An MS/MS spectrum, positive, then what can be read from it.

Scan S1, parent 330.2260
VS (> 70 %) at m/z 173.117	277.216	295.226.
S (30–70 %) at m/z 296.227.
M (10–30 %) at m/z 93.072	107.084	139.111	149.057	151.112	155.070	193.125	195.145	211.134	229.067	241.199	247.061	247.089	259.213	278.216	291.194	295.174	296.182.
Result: Ion formula C17H32NO5+; adduct and structure open. This scan alone may not settle the call. Much of the strong signal is not assigned to this ion. It comes off at 5.3 min.

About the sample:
Source: Homo sapiens
MS platform: maXis
Preparation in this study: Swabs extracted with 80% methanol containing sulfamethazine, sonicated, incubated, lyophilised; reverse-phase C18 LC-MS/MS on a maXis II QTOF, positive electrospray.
Treatment: decomposition of donor body outdoors
Extract: 80% methanol
Clinical group: deceased
Material: skin swab
Method: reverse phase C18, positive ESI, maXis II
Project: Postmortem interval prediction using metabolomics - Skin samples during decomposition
